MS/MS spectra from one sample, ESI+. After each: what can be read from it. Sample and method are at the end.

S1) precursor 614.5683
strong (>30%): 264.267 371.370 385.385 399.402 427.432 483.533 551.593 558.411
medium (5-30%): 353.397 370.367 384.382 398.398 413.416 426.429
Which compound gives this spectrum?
Tentative composition C37H76NO5+. This scan alone may not settle the call. Retention time: 64.3 min.

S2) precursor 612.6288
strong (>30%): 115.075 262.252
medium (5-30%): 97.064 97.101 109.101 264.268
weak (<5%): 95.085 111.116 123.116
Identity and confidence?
Small ions: 109.101 C8H13+, 97.101 C7H13+. Formula candidates: C39H82NO3+ (score 0.36, explains 97%). Retention time: 65.5 min.

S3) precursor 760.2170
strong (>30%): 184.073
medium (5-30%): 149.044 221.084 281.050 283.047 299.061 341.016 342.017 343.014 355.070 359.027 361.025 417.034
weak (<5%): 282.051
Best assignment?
Likely siloxane background ion. Retention time: 64.7 min.

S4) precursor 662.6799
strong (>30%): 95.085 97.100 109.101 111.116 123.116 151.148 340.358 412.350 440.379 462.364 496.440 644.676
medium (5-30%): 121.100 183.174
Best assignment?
Formula candidates: C44H88NO2+ (score 0.57, explains 52%). Under C44H88NO2+: peaks explained: 183.174 C12H23O+, 151.148 C11H19+, 123.116 C9H15+, 121.100 C9H13+, 111.116 C8H15+, 109.101 C8H13+, 97.100 C7H13+, 95.085 C7H11+. Retention time: 65.5 min.

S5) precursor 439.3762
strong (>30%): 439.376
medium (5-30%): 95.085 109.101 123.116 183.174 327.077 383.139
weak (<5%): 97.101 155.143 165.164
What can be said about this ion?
Tentative composition C27H51O4+. Likely class: Glycerolipids. Retention time: 65.4 min.
Peak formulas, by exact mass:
  95.085 C7H11+
  97.101 C7H13+
  109.101 C8H13+
  123.116 C9H15+
  155.143 C10H19O+
  165.164 C12H21+
  183.174 C12H23O+
  439.376 C27H51O4+ precursor

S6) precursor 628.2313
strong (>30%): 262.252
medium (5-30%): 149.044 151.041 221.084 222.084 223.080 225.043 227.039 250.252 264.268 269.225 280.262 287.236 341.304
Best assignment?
Not annotated. Retention time: 62.9 min.

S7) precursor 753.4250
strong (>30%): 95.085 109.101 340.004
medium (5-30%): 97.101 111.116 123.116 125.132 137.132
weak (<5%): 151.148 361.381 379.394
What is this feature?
Small ions: 137.132 C10H17+, 125.132 C9H17+, 123.116 C9H15+, 111.116 C8H15+, 109.101 C8H13+, 97.101 C7H13+, 95.085 C7H11+. Retention time: 65.0 min.

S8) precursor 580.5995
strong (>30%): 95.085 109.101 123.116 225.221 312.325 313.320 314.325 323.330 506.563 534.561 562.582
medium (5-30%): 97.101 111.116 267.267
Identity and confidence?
Tentative composition C38H78NO2+. This scan alone may not settle the call. Retention time: 65.3 min.
Peak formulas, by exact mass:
  95.085 C7H11+
  97.101 C7H13+
  109.101 C8H13+
  111.116 C8H15+
  123.116 C9H15+
  225.221 C15H29O+
  267.267 C18H35O+
  312.325 C20H42NO+
  323.330 C22H43O+
  506.563 C35H72N+ (loss of C3H6O2)
  534.561 C36H72NO+ (loss of C2H6O)

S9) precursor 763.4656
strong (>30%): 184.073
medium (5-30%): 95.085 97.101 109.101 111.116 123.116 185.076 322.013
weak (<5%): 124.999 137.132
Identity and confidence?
Small ions: 123.116 C9H15+, 111.116 C8H15+, 109.101 C8H13+, 97.101 C7H13+, 95.085 C7H11+. Retention time: 64.2 min.

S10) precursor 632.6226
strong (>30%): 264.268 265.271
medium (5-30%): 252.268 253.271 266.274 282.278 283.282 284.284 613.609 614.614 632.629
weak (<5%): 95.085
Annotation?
Tentative composition C42H80NO2+. The selected precursor is its M+2 isotope peak. Retention time: 64.8 min.

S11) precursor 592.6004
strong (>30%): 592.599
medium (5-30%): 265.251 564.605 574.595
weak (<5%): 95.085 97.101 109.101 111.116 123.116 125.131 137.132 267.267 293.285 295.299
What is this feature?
Likely formula C39H77NO2 ([M+H]+, ion C39H78NO2+). Retention time: 65.2 min.
Peak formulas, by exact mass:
  95.085 C7H11+
  97.101 C7H13+
  109.101 C8H13+
  111.116 C8H15+
  123.116 C9H15+
  125.131 C9H17+
  137.132 C10H17+
  265.251 C18H33O+
  267.267 C18H35O+
  295.299 C20H39O+
  564.605 C38H78NO+ (loss of CO)
  592.599 C39H78NO2+ precursor

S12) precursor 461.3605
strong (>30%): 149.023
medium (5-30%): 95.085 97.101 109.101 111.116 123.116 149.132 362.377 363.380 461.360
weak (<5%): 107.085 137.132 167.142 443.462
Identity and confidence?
Likely formula C29H48O4 ([M+H]+, ion C29H49O4+). Retention time: 63.4 min.
Peak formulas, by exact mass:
  95.085 C7H11+
  97.101 C7H13+
  109.101 C8H13+
  111.116 C8H15+
  123.116 C9H15+
  137.132 C10H17+
  149.023 C8H5O3+
  149.132 C11H17+
  461.360 C29H49O4+ precursor
Ranked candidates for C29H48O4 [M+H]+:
  1-O-decyl 2-O-undecyl benzene-1,2-dicarboxylate, CCCCCCCCCCCOC(=O)c1ccccc1C(=O)OCCCCCCCCCC (0.19)
  2-henicosoxycarbonylbenzoic acid, CCCCCCCCCCCCCCCCCCCCCOC(=O)c1ccccc1C(=O)O (0.07)
  1-O-decyl 2-O-(9-methyldecyl) benzene-1,2-dicarboxylate, CCCCCCCCCCOC(=O)c1ccccc1C(=O)OCCCCCCCCC(C)C (0.03)
  other (0.71)

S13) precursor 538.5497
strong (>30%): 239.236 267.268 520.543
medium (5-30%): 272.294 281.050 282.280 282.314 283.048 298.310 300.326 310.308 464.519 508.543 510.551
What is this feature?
Likely formula C35H71NO2 ([M+H]+, ion C35H72NO2+). Retention time: 63.3 min.
Peak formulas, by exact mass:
  239.236 C16H31O+
  267.268 C18H35O+
  272.294 C17H38NO+
  282.314 C19H40N+
  298.310 C19H40NO+
  300.326 C19H42NO+
  310.308 C20H40NO+
  464.519 C32H66N+ (loss of C3H6O2)
  508.543 C34H70NO+ (loss of CH2O)
  520.543 C35H70NO+ (loss of H2O)
Ranked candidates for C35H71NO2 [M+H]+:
  2-(heptadecylamino)octadec-4-ene-1,3-diol, CCCCCCCCCCCCCC=CC(O)C(CO)NCCCCCCCCCCCCCCCCC (0.14)
  other (0.86)

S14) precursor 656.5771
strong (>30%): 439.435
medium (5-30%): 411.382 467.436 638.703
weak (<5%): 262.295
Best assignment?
Tentative composition C39H78NO6+. This scan alone may not settle the call. Retention time: 65.3 min.
Peak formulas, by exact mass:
  411.382 C26H51O3+

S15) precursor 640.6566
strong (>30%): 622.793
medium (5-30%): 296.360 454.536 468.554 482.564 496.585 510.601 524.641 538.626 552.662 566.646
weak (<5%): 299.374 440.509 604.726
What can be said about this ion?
Likely inorganic or metal-containing ion. Retention time: 63.7 min.

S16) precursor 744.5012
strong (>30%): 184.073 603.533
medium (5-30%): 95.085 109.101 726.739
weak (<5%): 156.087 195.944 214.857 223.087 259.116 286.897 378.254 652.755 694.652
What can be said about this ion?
Small ions: 109.101 C8H13+, 95.085 C7H11+. Retention time: 65.2 min.

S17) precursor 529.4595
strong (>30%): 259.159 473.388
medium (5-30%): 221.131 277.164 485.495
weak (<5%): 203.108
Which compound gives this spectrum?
The ion is C35H61O3+. This scan alone may not settle the call. Much of the strong signal is not assigned to this ion. Retention time: 64.2 min.

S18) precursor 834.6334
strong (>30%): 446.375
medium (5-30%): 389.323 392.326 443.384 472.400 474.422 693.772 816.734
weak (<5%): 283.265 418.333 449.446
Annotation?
The ion is C49H89NO7P+. This scan alone may not settle the call. Retention time: 63.8 min.
Peak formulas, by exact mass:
  392.326 C21H47NO3P+

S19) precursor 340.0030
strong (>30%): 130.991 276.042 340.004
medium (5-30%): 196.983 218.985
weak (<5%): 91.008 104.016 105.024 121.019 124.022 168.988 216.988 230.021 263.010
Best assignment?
Formula candidates: C12H10N3O5S2+ (score 0.09, explains 94%). Retention time: 65.1 min.

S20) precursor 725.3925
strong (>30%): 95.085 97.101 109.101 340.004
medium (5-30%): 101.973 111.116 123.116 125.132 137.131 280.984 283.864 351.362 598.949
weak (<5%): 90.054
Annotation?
Small ions: 137.131 C10H17+, 125.132 C9H17+, 123.116 C9H15+, 111.116 C8H15+, 109.101 C8H13+, 97.101 C7H13+, 95.085 C7H11+. Retention time: 63.0 min.

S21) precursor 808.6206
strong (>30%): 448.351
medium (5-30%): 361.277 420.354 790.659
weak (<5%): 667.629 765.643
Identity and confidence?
The ion is C47H87NO7P+. This scan alone may not settle the call. Retention time: 64.4 min.
Peak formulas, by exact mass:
  361.277 C26H35N+•
  448.351 C24H51NO4P+

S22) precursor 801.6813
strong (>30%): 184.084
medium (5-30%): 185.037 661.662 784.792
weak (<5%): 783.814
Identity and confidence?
Tentative composition C46H94N2O6P+. This scan alone may not settle the call. Retention time: 63.0 min.
Peak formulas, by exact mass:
  184.084 C8H12N2O3+•

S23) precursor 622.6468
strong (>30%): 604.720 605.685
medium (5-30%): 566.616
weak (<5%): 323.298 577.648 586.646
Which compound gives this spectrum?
Tentative composition C41H84NO2+. This scan alone may not settle the call. Retention time: 63.9 min.

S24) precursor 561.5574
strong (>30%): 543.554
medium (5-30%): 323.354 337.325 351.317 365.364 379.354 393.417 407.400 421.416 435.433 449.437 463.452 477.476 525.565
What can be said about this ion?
Tentative composition C38H73O2+. This scan alone may not settle the call. Retention time: 64.4 min.

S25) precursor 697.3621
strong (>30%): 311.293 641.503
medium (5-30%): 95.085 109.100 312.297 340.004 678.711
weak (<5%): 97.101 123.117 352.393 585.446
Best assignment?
Small ions: 109.100 C8H13+, 95.085 C7H11+. Retention time: 63.4 min.

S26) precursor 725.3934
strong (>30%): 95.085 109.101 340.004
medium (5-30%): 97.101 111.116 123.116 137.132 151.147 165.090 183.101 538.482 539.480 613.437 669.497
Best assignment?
Small ions: 151.147 C11H19+, 137.132 C10H17+, 123.116 C9H15+, 111.116 C8H15+, 109.101 C8H13+, 97.101 C7H13+, 95.085 C7H11+. Retention time: 64.1 min.

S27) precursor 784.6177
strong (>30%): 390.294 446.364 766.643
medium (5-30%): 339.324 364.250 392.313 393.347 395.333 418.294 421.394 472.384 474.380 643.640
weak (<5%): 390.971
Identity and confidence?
Tentative composition C45H87NO7P+. This scan alone may not settle the call. Retention time: 63.8 min.

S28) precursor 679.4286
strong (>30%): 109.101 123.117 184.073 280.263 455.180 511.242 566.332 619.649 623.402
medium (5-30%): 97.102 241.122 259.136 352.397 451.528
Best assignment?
Small ions: 123.117 C9H15+, 109.101 C8H13+, 97.102 C7H13+. Retention time: 63.5 min.

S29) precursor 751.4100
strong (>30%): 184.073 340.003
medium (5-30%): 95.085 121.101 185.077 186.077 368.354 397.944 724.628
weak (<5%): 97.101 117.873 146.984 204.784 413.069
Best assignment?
Small ions: 121.101 C9H13+, 95.085 C7H11+. Retention time: 63.6 min.

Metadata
Source: Homo sapiens
Acquired on: LTQ Orbitrap Velos
This injection: method: lipidomics, positive mode, HSS T3 column, LTQ Orbitrap Velos; treatment: icMERS-CoV infection; extract: MPLEx chloroform phase (lipids); material: primary human microvascular endothelial cells; time: 12 h
Project: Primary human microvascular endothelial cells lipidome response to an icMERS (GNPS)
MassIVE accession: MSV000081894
